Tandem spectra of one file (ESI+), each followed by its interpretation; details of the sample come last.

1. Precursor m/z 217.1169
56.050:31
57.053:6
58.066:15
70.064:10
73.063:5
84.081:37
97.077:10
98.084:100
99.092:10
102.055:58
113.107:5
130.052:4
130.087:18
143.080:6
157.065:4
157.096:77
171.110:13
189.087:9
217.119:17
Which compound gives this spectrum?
Likely formula C9H16N2O4 ([M+H]+, ion C9H17N2O4+). It comes off at 1452 s.
Peak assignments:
217.119 C9H17N2O4+ (precursor)
189.087 C7H13N2O4+ (loss of C2H4)
157.096 C7H13N2O2+ (loss of C2H4O2)
130.087 C6H12NO2+ (loss of C3H5NO2)
113.107 C6H13N2+
102.055 C4H8NO2+
99.092 C5H11N2+
97.077 C5H9N2+
84.081 C5H10N+
73.063 C4H9O+
70.064 C4H8N+
58.066 C3H8N+
56.050 C3H6N+

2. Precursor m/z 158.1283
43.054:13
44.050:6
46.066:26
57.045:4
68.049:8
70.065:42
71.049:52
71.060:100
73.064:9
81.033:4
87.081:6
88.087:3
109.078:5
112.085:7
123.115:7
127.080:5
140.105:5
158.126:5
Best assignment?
Likely formula C7H15N3O ([M+H]+, ion C7H16N3O+). It comes off at 1464 s.
Peak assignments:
112.085 C5H10N3+ (loss of C2H6O)
87.081 C5H11O+ (loss of C2H5N3)
81.033 C5H5O+ (loss of C2H11N3)
71.060 C3H7N2+ (loss of C4H9NO)
71.049 C4H7O+ (loss of C3H9N3)
70.065 C4H8N+ (loss of C3H8N2O)
68.049 C4H6N+ (loss of C3H10N2O)
46.066 C2H8N+
44.050 C2H6N+
43.054 C3H7+

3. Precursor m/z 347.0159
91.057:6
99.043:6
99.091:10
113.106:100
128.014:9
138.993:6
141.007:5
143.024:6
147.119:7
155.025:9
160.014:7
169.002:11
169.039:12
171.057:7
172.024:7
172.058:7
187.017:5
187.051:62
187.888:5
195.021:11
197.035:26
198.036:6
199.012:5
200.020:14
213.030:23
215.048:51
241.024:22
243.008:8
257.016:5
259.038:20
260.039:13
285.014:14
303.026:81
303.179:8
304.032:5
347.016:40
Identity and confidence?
Mass differences fit CO2 to 303.026. Fragments with one fitting formula: 113.106 C6H13N2+, 99.091 C5H11N2+. It comes off at 1466 s.

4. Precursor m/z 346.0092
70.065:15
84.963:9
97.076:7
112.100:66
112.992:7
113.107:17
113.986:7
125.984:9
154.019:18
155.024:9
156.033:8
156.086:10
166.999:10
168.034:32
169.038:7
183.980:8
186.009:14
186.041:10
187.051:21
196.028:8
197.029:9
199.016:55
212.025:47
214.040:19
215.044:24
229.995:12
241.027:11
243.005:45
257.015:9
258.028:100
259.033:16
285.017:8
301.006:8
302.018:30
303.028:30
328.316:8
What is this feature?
Mass differences fit CO2 to 302.018. Fragments with one fitting formula: 113.107 C6H13N2+, 97.076 C5H9N2+, 70.065 C4H8N+. It comes off at 1466 s.

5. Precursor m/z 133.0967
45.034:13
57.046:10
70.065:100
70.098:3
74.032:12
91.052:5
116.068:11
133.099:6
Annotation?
Likely Ornithine, NCCCC(N)C(=O)O (C5H12N2O2, [M+H]+). Likely class: Carboxylic acids and derivatives. It comes off at 1468 s.
Peak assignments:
70.065 C4H8N+ (loss of CH5NO2)
57.046 C2H5N2+ (loss of C3H8O2)
45.034 C2H5O+ (loss of C3H8N2O)
Chance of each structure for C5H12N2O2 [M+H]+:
Ornithine, NCCCC(N)C(=O)O 0.79
other 0.21

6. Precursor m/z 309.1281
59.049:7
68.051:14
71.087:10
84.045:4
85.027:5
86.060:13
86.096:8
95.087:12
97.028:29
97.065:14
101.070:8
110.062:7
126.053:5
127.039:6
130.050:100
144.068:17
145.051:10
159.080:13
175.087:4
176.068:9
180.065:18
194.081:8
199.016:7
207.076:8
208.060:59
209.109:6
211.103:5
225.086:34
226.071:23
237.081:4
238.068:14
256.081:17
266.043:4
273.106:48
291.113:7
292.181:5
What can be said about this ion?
Ion formula probably C11H21N2O8+. It comes off at 1483 s.
Peak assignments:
273.106 C11H17N2O6+ (loss of 2 H2O)
256.081 C11H14NO6+ (loss of 2 H2O + NH3)
226.071 C10H12NO5+ (loss of CH9NO3)
225.086 C10H13N2O4+ (loss of CH8O4)
208.060 C10H10NO4+
207.076 C10H11N2O3+
194.081 C10H12NO3+
180.065 C9H10NO3+
130.050 C5H8NO3+
127.039 C6H7O3+
101.070 C4H9N2O+
97.065 C6H9O+
97.028 C5H5O2+
86.096 C5H12N+
86.060 C4H8NO+
85.027 C4H5O2+
84.045 C4H6NO+
71.087 C5H11+
68.051 C4H6N+
59.049 C3H7O+
Chance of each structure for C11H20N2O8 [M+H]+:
NC(CCC(=O)O)C(=O)NC(C=O)C(O)C(O)C(O)CO 0.19
other 0.81

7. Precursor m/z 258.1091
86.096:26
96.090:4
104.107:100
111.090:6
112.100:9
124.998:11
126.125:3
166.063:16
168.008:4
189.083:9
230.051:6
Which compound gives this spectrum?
Fragments with one fitting formula: 104.107 C5H14NO+, 86.096 C5H12N+. Candidate ion formulas, none certain: C10H16N3O5+ (62% of fragment height); C8H21NO6P+ (45% of fragment height). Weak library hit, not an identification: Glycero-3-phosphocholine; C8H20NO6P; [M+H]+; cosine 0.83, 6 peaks. It comes off at 1489 s.

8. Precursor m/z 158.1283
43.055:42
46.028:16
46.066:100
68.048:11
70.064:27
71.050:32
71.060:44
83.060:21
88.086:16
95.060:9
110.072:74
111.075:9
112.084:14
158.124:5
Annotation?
Likely formula C7H15N3O ([M+H]+, ion C7H16N3O+). It comes off at 1496 s.
Peak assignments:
110.072 C5H8N3+ (loss of C2H8O)
95.060 C5H7N2+ (loss of C2H9NO)
88.086 C3H10N3+ (loss of C4H6O)
83.060 C4H7N2+ (loss of C3H9NO)
71.060 C3H7N2+ (loss of C4H9NO)
71.050 C4H7O+ (loss of C3H9N3)
70.064 C4H8N+ (loss of C3H8N2O)
68.048 C4H6N+ (loss of C3H10N2O)
46.066 C2H8N+
46.028 CH4NO+
43.055 C3H7+

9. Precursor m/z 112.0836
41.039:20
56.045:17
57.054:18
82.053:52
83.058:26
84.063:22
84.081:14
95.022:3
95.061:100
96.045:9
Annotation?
Unknown. It comes off at 1497 s.

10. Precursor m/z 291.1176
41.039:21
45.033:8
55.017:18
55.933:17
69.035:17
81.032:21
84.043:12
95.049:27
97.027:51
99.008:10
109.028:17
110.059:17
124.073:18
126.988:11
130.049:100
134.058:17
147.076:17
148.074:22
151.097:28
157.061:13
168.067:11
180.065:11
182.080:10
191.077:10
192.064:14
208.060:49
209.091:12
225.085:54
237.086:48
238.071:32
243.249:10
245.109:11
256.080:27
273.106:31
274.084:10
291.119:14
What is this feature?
Ion formula probably C11H19N2O7+. It comes off at 1498 s.
Peak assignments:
291.119 C11H19N2O7+ (precursor)
273.106 C11H17N2O6+ (loss of H2O)
256.080 C11H14NO6+ (loss of H2O + NH3)
238.071 C11H12NO5+ (loss of 2 H2O + NH3)
237.086 C11H13N2O4+ (loss of 3 H2O)
209.091 C10H13N2O3+ (loss of CH6O4)
208.060 C10H10NO4+ (loss of CH9NO3)
192.064 C10H10NO3+ (loss of CH9NO4)
182.080 C9H12NO3+
180.065 C9H10NO3+
168.067 C8H10NO3+
157.061 C6H9N2O3+
151.097 C6H15O4+
147.076 C5H11N2O3+
130.049 C5H8NO3+
126.988 CH3O7+
110.059 C6H8NO+
109.028 C6H5O2+
99.008 C4H3O3+
97.027 C5H5O2+
95.049 C6H7O+
84.043 C4H6NO+
81.032 C5H5O+
69.035 C4H5O+
55.017 C3H3O+
45.033 C2H5O+
41.039 C3H5+

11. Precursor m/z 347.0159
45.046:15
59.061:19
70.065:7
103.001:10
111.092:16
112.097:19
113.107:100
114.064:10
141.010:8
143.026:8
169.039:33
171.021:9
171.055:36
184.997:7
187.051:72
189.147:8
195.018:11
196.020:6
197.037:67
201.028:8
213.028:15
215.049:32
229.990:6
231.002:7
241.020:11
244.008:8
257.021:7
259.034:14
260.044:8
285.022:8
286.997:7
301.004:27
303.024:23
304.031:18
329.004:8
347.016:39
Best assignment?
Mass differences fit CO2 to 303.024. Fragments with one fitting formula: 113.107 C6H13N2+, 111.092 C6H11N2+, 70.065 C4H8N+, 59.061 C2H7N2+. Candidate ion formulas, none certain: C9H14N2NaO7P2+ (83% of fragment height). It comes off at 1499 s.

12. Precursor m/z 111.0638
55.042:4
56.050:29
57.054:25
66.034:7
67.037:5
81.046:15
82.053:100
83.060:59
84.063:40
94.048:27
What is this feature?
Unknown. It comes off at 1502 s.

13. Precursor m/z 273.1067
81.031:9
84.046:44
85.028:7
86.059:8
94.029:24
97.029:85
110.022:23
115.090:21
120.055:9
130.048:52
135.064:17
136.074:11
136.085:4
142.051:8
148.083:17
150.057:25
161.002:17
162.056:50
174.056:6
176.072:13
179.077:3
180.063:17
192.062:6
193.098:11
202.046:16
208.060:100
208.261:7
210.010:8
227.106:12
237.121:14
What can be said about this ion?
Fragments with one fitting formula: 86.059 C4H8NO+, 84.046 C4H6NO+. It comes off at 1504 s.

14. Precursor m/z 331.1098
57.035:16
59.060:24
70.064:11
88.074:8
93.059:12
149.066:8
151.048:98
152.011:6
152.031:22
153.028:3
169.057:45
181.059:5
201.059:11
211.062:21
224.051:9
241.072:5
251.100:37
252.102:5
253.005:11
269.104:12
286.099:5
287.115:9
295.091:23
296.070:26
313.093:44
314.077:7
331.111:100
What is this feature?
Tentatively NC(=O)CCC(NCC(=O)C(O)C(O)C(O)CO)C(=O)O or a related isomer (C11H20N2O8, [M+Na]+). Likely class: Carboxylic acids and derivatives. This ion alone may not settle the call. It comes off at 1516 s.
Peak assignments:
331.111 C11H20N2NaO8+ (precursor)
251.100 C10H16N2NaO4+ (loss of CH4O4)
241.072 C11H13O6+ (loss of H7N2NaO2)
224.051 C8H11NNaO5+
201.059 C5H13O8+
169.057 C5H10N2NaO3+
152.031 C5H7NNaO3+
151.048 C5H8N2NaO2+
88.074 C4H10NO+
70.064 C4H8N+
59.060 C2H7N2+
57.035 C3H5O+

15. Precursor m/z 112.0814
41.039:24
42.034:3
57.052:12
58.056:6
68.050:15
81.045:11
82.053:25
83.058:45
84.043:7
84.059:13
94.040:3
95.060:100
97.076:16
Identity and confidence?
Unknown. It comes off at 1518 s.

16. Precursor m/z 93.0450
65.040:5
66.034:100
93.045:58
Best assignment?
Likely formula C5H4N2 ([M+H]+, ion C5H5N2+). It comes off at 1522 s.
Peak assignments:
93.045 C5H5N2+ (precursor)
66.034 C4H4N+ (loss of HCN)

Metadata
Source: Homo sapiens
Instrument: 6545 Q-TOF LC/MS
Dataset: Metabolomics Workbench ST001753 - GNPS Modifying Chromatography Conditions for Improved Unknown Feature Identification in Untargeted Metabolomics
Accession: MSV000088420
